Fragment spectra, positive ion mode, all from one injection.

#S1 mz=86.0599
53.0024 = 5;
58.0371 = 12;
58.0654 = 33 = C3H8N+ loss of CO;
68.0496 = 18 = C4H6N+ loss of H2O;
68.0576 = 5;
68.9969 = 8;
69.0335 = 87 = C4H5O+ loss of NH3;
69.0699 = 30;
86.0599 = 1000 = C4H8NO+ precursor
Call: [M+H]+ of C4H7NO; best candidate, uncertain: 2-Pyrrolidinone, OC1=NCCC1. Estimated probability 0.63. tR 0.2 min.
Possible structures (probability): 2-Pyrrolidinone, OC1=NCCC1 as [M+H]+ (0.63); gamma-Aminobutyric acid, NCCCC(=O)O as [M+H-H2O]+ (0.05); other (0.32)

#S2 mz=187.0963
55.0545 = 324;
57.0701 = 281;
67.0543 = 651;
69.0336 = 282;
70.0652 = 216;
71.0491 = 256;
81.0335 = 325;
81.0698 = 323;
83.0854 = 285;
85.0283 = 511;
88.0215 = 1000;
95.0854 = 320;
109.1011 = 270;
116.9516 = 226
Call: Mass differences fit C5H8O4 to 55.0545. Fragments with one fitting formula: 109.1011 C8H13+, 95.0854 C7H11+, 85.0283 C4H5O2+, 83.0854 C6H11+, 81.0698 C6H9+, 81.0335 C5H5O+, 71.0491 C4H7O+, 70.0652 C4H8N+, 69.0336 C4H5O+, 67.0543 C5H7+, 57.0701 C4H9+, 55.0545 C4H7+. tR 0.2 min.

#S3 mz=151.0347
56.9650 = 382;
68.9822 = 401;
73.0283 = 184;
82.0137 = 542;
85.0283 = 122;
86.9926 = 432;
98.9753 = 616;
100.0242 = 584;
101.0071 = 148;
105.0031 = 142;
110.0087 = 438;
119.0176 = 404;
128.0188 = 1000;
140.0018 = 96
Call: Fragments with one fitting formula: 85.0283 C4H5O2+, 73.0283 C3H5O2+. tR 0.3 min.

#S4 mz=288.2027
60.0558 = 172;
70.0651 = 885 = C4H8N+;
72.0807 = 126 = C4H10N+;
85.0284 = 101 = C4H5O2+;
86.0963 = 217 = C5H12N+;
98.9753 = 132;
112.0868 = 97 = C5H10N3+;
116.0705 = 78 = C5H10NO2+;
175.1188 = 306 = C6H15N4O2+;
182.0334 = 88;
191.0386 = 163;
271.1763 = 83 = C12H23N4O3+ loss of NH3;
272.0650 = 140;
288.2027 = 1000 = C12H26N5O3+ precursor
Call: C12H26N5O3+; most likely C12H25N5O3 as [M+H]+. No structure assigned. Class: Carboxylic acids and derivatives. Estimated probability 0.78. tR 0.3 min.

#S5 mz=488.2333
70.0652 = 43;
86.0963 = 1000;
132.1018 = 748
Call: Fragments with one fitting formula: 132.1018 C6H14NO2+, 86.0963 C5H12N+. tR 0.4 min.

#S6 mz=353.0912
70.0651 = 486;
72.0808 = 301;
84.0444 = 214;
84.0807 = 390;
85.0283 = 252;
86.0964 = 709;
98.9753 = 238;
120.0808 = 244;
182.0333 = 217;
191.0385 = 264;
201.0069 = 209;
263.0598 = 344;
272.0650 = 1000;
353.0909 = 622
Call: Mass differences fit C6H10O5 to 191.0385. Fragments with one fitting formula: 120.0808 C8H10N+, 86.0964 C5H12N+, 85.0283 C4H5O2+, 84.0807 C5H10N+, 84.0444 C4H6NO+, 72.0808 C4H10N+, 70.0651 C4H8N+. tR 0.7 min.

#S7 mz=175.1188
60.0558 = 440;
70.0651 = 1000 = C4H8N+;
72.0808 = 463 = C4H10N+;
91.0541 = 122;
92.8999 = 110;
104.0705 = 473 = C4H10NO2+ loss of C2H5N3;
116.0704 = 359 = C5H10NO2+ loss of CH5N3;
130.0650 = 226;
130.0973 = 163 = C5H12N3O+ loss of CH3NO;
133.9268 = 122;
157.0761 = 116;
158.0600 = 161;
158.0925 = 129 = C6H12N3O2+ loss of NH3;
175.1202 = 614 = C6H15N4O2+ precursor
Call: [M+H]+ of C6H14N4O2; best candidate, uncertain: Arginine, NC(N)=NCCCC(N)C(=O)O. Class: Carboxylic acids and derivatives. Estimated probability 0.58. tR 0.7 min.
Possible structures for C6H14N4O2 [M+H]+ (probability): Arginine, NC(N)=NCCCC(N)C(=O)O (0.58); other (0.42)

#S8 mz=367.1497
70.0652 = 458 = C4H8N+;
86.0964 = 218 = C5H12N+;
118.0650 = 350 = C8H8N+;
130.0651 = 438 = C9H8N+;
132.0807 = 276 = C9H10N+;
144.0807 = 654 = C10H10N+;
146.0599 = 900 = C9H8NO+;
156.0807 = 412 = C11H10N+;
170.0598 = 232 = C11H8NO+;
188.0705 = 733 = C11H10NO2+;
229.0970 = 920 = C13H13N2O2+;
331.1285 = 291 = C17H19N2O5+ loss of 2 H2O;
332.1123 = 431 = C17H18NO6+ loss of H2O + NH3;
349.1389 = 1000 = C17H21N2O6+ loss of H2O
Call: [M+H]+ of C17H22N2O7; best candidate, uncertain: 1-beta-D-Glucopyranosyl-L-tryptophan, NC(Cc1cn(C2OC(CO)C(O)C(O)C2O)c2ccccc12)C(=O)O. Class: Nucleoside and nucleotide analogues. Estimated probability 0.68. tR 0.8 min.
Possible structures for C17H22N2O7 [M+H]+ (probability): 1-beta-D-Glucopyranosyl-L-tryptophan, NC(Cc1cn(C2OC(CO)C(O)C(O)C2O)c2ccccc12)C(=O)O (0.68); Tryptophan 2-C-mannoside, NC(Cc1c(C2OC(CO)C(O)C(O)C2O)[nH]c2ccccc12)C(=O)O (0.09); other (0.23)

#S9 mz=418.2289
60.0446 = 263 = C2H6NO+;
70.0652 = 140 = C4H8N+;
72.0808 = 84 = C4H10N+;
84.0443 = 119 = C4H6NO+;
86.0963 = 1000 = C5H12N+;
87.0552 = 73 = C3H7N2O+;
104.0705 = 91 = C4H10NO2+;
105.0658 = 145 = C3H9N2O2+;
132.1019 = 190 = C6H14NO2+;
173.0918 = 73 = C7H13N2O3+;
183.1125 = 76 = C9H15N2O2+;
191.1024 = 120 = C7H15N2O4+;
216.0977 = 183 = C8H14N3O4+;
228.1342 = 129 = C10H18N3O3+
Call: C17H32N5O7+; most likely C17H31N5O7 as [M+H]+. No structure assigned. Estimated probability 0.70. tR 0.8 min.

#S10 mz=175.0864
60.0558 = 270;
70.0651 = 774 = C4H8N+;
72.0808 = 390;
87.0440 = 271;
91.0541 = 710 = C7H7+ loss of C3H4N2O;
92.8999 = 252;
104.0704 = 1000;
116.0705 = 276;
118.0649 = 723 = C8H8N+ loss of C2H3NO;
130.0650 = 899 = C9H8N+ loss of CH3NO;
148.1119 = 516;
157.0759 = 863 = C10H9N2+ loss of H2O;
158.0599 = 439 = C10H8NO+ loss of NH3;
175.0866 = 341 = C10H11N2O+ precursor
Call: C10H11N2O+; most likely C10H10N2O as [M+H]+. No structure assigned. Estimated probability 0.80. tR 0.9 min.

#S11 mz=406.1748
56.0498 = 468 = C3H6N+;
61.0108 = 193 = C2H5S+;
70.0652 = 209 = C4H8N+;
84.0443 = 623 = C4H6NO+;
84.0808 = 119 = C5H10N+;
86.0963 = 222 = C5H12N+;
88.0393 = 146 = C3H6NO2+;
104.0529 = 243 = C4H10NS+;
144.0655 = 864 = C6H10NO3+;
153.0658 = 157 = C7H9N2O2+;
161.0919 = 1000 = C6H13N2O3+;
170.0921 = 299 = C7H12N3O2+;
218.0957 = 188 = C8H16N3O2S+;
302.1166 = 141 = C12H20N3O4S+
Call: C15H28N5O6S+; most likely C15H27N5O6S as [M+H]+. No structure assigned. Estimated probability 0.79. tR 1.0 min.

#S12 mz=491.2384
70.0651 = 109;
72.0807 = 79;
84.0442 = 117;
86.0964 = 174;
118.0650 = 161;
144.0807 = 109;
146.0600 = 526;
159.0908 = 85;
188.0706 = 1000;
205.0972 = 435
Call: Candidate ion formulas, none certain: C25H35N2O8+ 0.64. Under C25H35N2O8+: fragment formulas: 205.0972 C11H13N2O2+, 188.0706 C11H10NO2+, 159.0908 C10H11N2+, 146.0600 C9H8NO+, 144.0807 C10H10N+, 118.0650 C8H8N+, 86.0964 C5H12N+, 84.0442 C4H6NO+, 72.0807 C4H10N+, 70.0651 C4H8N+. tR 1.1 min.

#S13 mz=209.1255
67.0544 = 110 = C5H7+;
69.0699 = 153 = C5H9+;
70.0651 = 629 = C4H8N+;
84.0443 = 262 = C4H6NO+;
84.0806 = 204 = C5H10N+;
86.0963 = 182 = C5H12N+;
93.0699 = 120 = C7H9+;
95.0856 = 119 = C7H11+;
149.0599 = 112;
163.0750 = 149;
181.0970 = 335;
189.1345 = 145;
191.0694 = 143;
209.1263 = 1000 = C9H18N2NaO2+ precursor
Call: [M+Na]+ of C9H18N2O2; best candidate, uncertain: N-(5-acetamidopentyl)acetamide, CC(=O)NCCCCCNC(C)=O. Class: Carboxylic acids and derivatives. This ion alone may not settle the call. Estimated probability 0.67. tR 1.4 min.

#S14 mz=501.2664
70.0652 = 1000 = C4H8N+;
72.0807 = 123 = C4H10N+;
84.0446 = 78 = C4H6NO+;
86.0963 = 309 = C5H12N+;
141.1025 = 68 = C7H13N2O+;
157.0971 = 102 = C7H13N2O2+;
169.0974 = 58 = C8H13N2O2+;
185.0920 = 96 = C8H13N2O3+;
187.1076 = 554 = C8H15N2O3+;
256.1295 = 76 = C11H18N3O4+;
274.1400 = 224 = C11H20N3O5+;
286.1767 = 97 = C13H24N3O4+;
315.1661 = 61 = C13H23N4O5+;
483.2547 = 51 = C21H35N6O7+ loss of H2O
Call: Best ion formula, uncertain: C21H37N6O8+. Class: Polypeptides. Estimated probability 0.62. tR 1.5 min.

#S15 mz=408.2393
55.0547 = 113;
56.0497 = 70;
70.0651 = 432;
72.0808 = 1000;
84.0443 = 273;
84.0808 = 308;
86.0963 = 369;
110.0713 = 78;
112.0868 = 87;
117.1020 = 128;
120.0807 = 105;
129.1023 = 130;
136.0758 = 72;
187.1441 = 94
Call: Fragments with one fitting formula: 136.0758 C8H10NO+, 129.1023 C6H13N2O+, 120.0807 C8H10N+, 117.1020 C5H13N2O+, 112.0868 C5H10N3+, 110.0713 C5H8N3+, 86.0963 C5H12N+, 84.0808 C5H10N+, 84.0443 C4H6NO+, 72.0808 C4H10N+, 70.0651 C4H8N+, 56.0497 C3H6N+, 55.0547 C4H7+. Candidate ion formulas, none certain: C23H30N5O2+ 0.13. tR 1.5 min.

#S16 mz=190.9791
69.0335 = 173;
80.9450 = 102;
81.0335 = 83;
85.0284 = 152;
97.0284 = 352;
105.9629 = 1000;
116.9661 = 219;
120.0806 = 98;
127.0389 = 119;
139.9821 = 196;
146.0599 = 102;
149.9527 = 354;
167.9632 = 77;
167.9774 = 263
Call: Unassigned. tR 1.6 min.

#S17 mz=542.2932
70.0651 = 1000 = C4H8N+;
72.0807 = 488 = C4H10N+;
84.0447 = 79 = C4H6NO+;
87.0555 = 105 = C3H7N2O+;
141.0659 = 83 = C6H9N2O2+;
141.1022 = 101 = C7H13N2O+;
143.1180 = 308 = C7H15N2O+;
169.0972 = 81 = C8H13N2O2+;
171.1122 = 214 = C8H15N2O2+;
187.1077 = 420 = C8H15N2O3+;
258.1443 = 247 = C11H20N3O4+;
267.0978 = 89;
356.1936 = 161;
372.1877 = 101 = C15H26N5O6+
Call: C23H40N7O8+; most likely C23H39N7O8 as [M+H]+. No structure assigned. Class: Polypeptides. Estimated probability 0.88. tR 1.6 min.

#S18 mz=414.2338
70.0652 = 1000 = C4H8N+;
72.0808 = 262 = C4H10N+;
84.0808 = 64 = C5H10N+;
86.0964 = 144 = C5H12N+;
201.1234 = 658 = C9H17N2O3+;
214.1182 = 49 = C9H16N3O3+
Call: C18H32N5O6+; most likely C18H31N5O6 as [M+H]+. No structure assigned. Estimated probability 0.73. tR 1.7 min.

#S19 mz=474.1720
70.0651 = 161 = C4H8N+;
72.0807 = 90 = C4H10N+;
84.0806 = 53 = C5H10N+;
86.0962 = 143 = C5H12N+;
132.0442 = 230 = C8H6NO+;
134.0602 = 49 = C8H8NO+;
151.0613 = 74 = C6H7N4O+;
242.0920 = 50 = C13H12N3O2+;
257.1023 = 46;
259.1188 = 100 = C13H15N4O2+;
284.1128 = 90;
302.1241 = 130;
345.1301 = 1000 = C15H17N6O4+;
474.1721 = 141 = C20H24N7O7+ precursor
Call: [M+H]+ of C20H23N7O7, probably Folinic acid, Nc1nc(=O)c2c([nH]1)NCC(CNc1ccc(C(=O)NC(CCC(=O)O)C(=O)O)cc1)N2C=O. Estimated probability 0.70. tR 1.7 min.
Possible structures for C20H23N7O7 [M+H]+ (probability): Folinic acid, Nc1nc(=O)c2c([nH]1)NCC(CNc1ccc(C(=O)NC(CCC(=O)O)C(=O)O)cc1)N2C=O (0.70); other (0.30)

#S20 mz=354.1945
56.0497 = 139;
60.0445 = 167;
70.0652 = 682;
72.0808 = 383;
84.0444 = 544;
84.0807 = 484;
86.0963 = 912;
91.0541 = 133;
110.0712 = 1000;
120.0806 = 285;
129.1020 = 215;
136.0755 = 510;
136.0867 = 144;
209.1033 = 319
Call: Fragments with one fitting formula: 136.0867 C7H10N3+, 136.0755 C8H10NO+, 129.1020 C6H13N2O+, 120.0806 C8H10N+, 110.0712 C5H8N3+, 91.0541 C7H7+, 86.0963 C5H12N+, 84.0807 C5H10N+, 84.0444 C4H6NO+, 72.0808 C4H10N+, 70.0652 C4H8N+, 60.0445 C2H6NO+, 56.0497 C3H6N+. tR 1.7 min.

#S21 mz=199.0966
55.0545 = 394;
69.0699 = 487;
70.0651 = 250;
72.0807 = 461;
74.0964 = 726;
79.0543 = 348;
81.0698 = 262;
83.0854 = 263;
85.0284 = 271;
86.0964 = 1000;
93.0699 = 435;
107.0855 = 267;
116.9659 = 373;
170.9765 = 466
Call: Fragments with one fitting formula: 107.0855 C8H11+, 93.0699 C7H9+, 85.0284 C4H5O2+, 83.0854 C6H11+, 81.0698 C6H9+, 79.0543 C6H7+, 70.0651 C4H8N+, 69.0699 C5H9+, 55.0545 C4H7+. tR 1.8 min.

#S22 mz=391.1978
70.0651 = 1000 = C4H8N+;
72.0807 = 125 = C4H10N+;
83.0603 = 82 = C4H7N2+;
84.0443 = 164 = C4H6NO+;
84.0807 = 141 = C5H10N+;
86.0963 = 174 = C5H12N+;
110.0712 = 73 = C5H8N3+;
115.0865 = 141 = C5H11N2O+;
120.0806 = 199 = C8H10N+;
129.1021 = 83 = C6H13N2O+;
149.0232 = 220 = C8H5O3+;
226.1184 = 206 = C10H16N3O3+;
276.1340 = 73 = C14H18N3O3+;
391.1965 = 126 = C19H27N4O5+ precursor
Call: [M+H]+ of C19H26N4O5; probably Pro-Gln-Phe, NC(=O)CCC(NC(=O)C1CCCN1)C(=O)NC(Cc1ccccc1)C(=O)O or a near isomer. Class: Carboxylic acids and derivatives. Estimated probability 0.74. tR 2.2 min.
Possible structures for C19H26N4O5 [M+H]+ (probability): Pro-Gln-Phe, NC(=O)CCC(NC(=O)C1CCCN1)C(=O)NC(Cc1ccccc1)C(=O)O (0.74); other (0.26)

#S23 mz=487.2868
70.0651 = 448 = C4H8N+;
72.0807 = 359 = C4H10N+;
83.0603 = 294 = C4H7N2+;
84.0443 = 807 = C4H6NO+;
84.0807 = 256 = C5H10N+;
86.0963 = 1000 = C5H12N+;
101.0709 = 166 = C4H9N2O+;
128.0817 = 285 = C5H10N3O+;
129.0657 = 324 = C5H9N2O2+;
231.1701 = 175 = C11H23N2O3+;
239.1135 = 185 = C10H15N4O3+;
240.0976 = 208 = C10H14N3O4+;
353.1814 = 189 = C16H25N4O5+;
469.2763 = 274 = C21H37N6O6+ loss of H2O
Call: C21H39N6O7+; most likely C21H38N6O7 as [M+H]+. No structure assigned. Class: Polypeptides. Estimated probability 0.89. tR 2.2 min.

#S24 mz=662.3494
70.0651 = 1000 = C4H8N+;
72.0807 = 133 = C4H10N+;
84.0443 = 101 = C4H6NO+;
84.0807 = 121 = C5H10N+;
86.0963 = 386 = C5H12N+;
110.0712 = 105 = C5H8N3+;
136.0757 = 80 = C8H10NO+;
141.1021 = 255 = C7H13N2O+;
169.0969 = 244 = C8H13N2O2+;
196.0966 = 88 = C10H14NO3+;
228.1340 = 121 = C10H18N3O3+;
240.1340 = 130 = C11H18N3O3+;
435.2231 = 190 = C21H31N4O6+;
467.2609 = 67 = C21H35N6O6+
Call: Best ion formula, uncertain: C31H48N7O9+. Estimated probability 0.52. tR 2.3 min.

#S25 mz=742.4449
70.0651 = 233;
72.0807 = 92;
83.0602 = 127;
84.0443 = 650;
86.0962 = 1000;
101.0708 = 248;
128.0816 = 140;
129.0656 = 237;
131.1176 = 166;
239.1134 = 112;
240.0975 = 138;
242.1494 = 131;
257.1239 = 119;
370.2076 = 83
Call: Fragments with one fitting formula: 131.1176 C6H15N2O+, 129.0656 C5H9N2O2+, 128.0816 C5H10N3O+, 101.0708 C4H9N2O+, 86.0962 C5H12N+, 84.0443 C4H6NO+, 83.0602 C4H7N2+, 72.0807 C4H10N+, 70.0651 C4H8N+. tR 2.3 min.

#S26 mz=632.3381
70.0651 = 1000 = C4H8N+;
72.0807 = 155 = C4H10N+;
83.0603 = 123 = C4H7N2+;
84.0443 = 330 = C4H6NO+;
84.0807 = 66 = C5H10N+;
86.0963 = 239 = C5H12N+;
101.0709 = 110 = C4H9N2O+;
115.0865 = 178 = C5H11N2O+;
120.0806 = 195 = C8H10N+;
129.0657 = 118 = C5H9N2O2+;
136.0756 = 60 = C8H10NO+;
226.1183 = 161 = C10H16N3O3+;
276.1340 = 67 = C14H18N3O3+;
391.1970 = 323 = C19H27N4O5+
Call: Best ion formula, uncertain: C30H46N7O8+. Estimated probability 0.61. tR 2.3 min.

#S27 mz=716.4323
70.0651 = 1000 = C4H8N+;
72.0807 = 120 = C4H10N+;
84.0442 = 64 = C4H6NO+;
86.0963 = 212 = C5H12N+;
120.0806 = 189 = C8H10N+;
130.0497 = 154 = C5H8NO3+;
147.0761 = 195 = C5H11N2O3+;
217.1332 = 416 = C13H17N2O+;
245.1280 = 252 = C14H17N2O2+;
246.1443 = 108 = C10H20N3O4+;
344.1961 = 130 = C19H26N3O3+;
490.2651 = 385 = C24H36N5O6+
Call: C36H58N7O8+; most likely C36H57N7O8 as [M+H]+. No structure assigned. Class: Polypeptides. Estimated probability 0.88. tR 2.4 min.

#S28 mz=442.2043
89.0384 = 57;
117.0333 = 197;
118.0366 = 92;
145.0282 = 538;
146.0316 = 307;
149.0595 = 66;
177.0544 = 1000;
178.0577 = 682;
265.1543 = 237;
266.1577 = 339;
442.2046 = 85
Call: [M+H]+ of C24H28N2O6; best candidate, uncertain: Diferuloyl putrescine, COc1cc(C=CC(=O)NCCCCNC(=O)C=Cc2ccc(O)c(OC)c2)ccc1O. The selected precursor is its M+1 isotope peak. Estimated probability 0.69. tR 2.5 min.

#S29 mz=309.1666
55.0545 = 70 = C4H7+;
67.0543 = 105 = C5H7+;
79.0542 = 89 = C6H7+;
81.0698 = 172 = C6H9+;
91.0541 = 81 = C7H7+;
93.0698 = 113 = C7H9+;
95.0854 = 122 = C7H11+;
105.0698 = 67 = C8H9+;
107.0854 = 69 = C8H11+;
144.0807 = 62;
177.0545 = 64;
273.1848 = 67;
291.1949 = 117;
309.1663 = 1000 = C15H26NaO5+ precursor
Call: C15H26NaO5+; most likely C15H26O5 as [M+Na]+. No structure assigned. This scan alone may not settle the call. Estimated probability 0.88. tR 2.6 min.

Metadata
Species: Mus musculus
Instrument: Q Exactive
Material: stomach tissue
Method: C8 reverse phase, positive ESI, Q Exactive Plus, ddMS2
Project: Mice GIMap Stomach Positive
